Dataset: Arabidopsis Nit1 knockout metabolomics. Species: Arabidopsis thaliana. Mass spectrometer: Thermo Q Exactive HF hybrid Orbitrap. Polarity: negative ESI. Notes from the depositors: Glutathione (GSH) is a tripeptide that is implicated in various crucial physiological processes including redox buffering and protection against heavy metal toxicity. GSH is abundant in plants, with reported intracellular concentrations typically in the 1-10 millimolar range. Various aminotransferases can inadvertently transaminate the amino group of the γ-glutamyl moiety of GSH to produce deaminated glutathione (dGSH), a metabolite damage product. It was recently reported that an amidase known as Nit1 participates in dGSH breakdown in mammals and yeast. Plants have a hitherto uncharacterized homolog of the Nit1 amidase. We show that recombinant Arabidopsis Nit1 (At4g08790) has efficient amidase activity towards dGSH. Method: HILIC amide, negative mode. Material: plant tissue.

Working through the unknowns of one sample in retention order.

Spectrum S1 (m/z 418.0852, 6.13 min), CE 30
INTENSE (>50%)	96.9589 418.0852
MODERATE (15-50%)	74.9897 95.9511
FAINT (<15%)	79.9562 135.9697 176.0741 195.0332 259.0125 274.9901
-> Unknown.

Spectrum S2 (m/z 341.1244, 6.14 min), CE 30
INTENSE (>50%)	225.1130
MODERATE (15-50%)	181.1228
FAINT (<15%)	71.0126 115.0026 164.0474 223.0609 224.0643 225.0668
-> Likely formula C16H22O8 ([M-H]-, ion C16H21O8-). A better scan would help confirm this.

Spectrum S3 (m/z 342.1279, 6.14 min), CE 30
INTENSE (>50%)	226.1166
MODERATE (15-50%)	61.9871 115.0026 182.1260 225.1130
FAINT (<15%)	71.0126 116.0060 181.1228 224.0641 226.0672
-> Tentative composition C16H21O8-. What was isolated is the M+1 isotope of that ion.

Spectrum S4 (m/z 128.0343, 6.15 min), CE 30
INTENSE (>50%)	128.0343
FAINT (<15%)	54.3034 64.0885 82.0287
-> Neutral losses: CH2O2 to 82.0287. Tentative composition C5H6NO3-. A better scan would help confirm this.

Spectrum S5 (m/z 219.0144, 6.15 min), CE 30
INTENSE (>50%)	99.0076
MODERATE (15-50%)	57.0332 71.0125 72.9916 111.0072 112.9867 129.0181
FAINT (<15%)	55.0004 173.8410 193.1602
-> Assigned ions: 129.0181 C5H5O4-, 99.0076 C4H3O3-, 57.0332 C3H5O-. Tentative composition C7H7O8-.

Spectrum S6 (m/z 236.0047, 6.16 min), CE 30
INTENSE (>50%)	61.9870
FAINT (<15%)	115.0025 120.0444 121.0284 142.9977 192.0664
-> Formula candidates: C6H6NO9- 0.65; C7H10NO4S2- 0.34.

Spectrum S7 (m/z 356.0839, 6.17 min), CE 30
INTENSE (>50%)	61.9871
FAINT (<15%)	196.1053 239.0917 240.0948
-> Formula candidates: C10H19N3O9P- 0.19.

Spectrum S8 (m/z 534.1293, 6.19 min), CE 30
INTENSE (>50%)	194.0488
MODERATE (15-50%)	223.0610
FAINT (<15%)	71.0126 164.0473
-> Formula candidates: C21H28NO13S- 0.58. If right, neutral C21H29NO13S, [M-H]-.
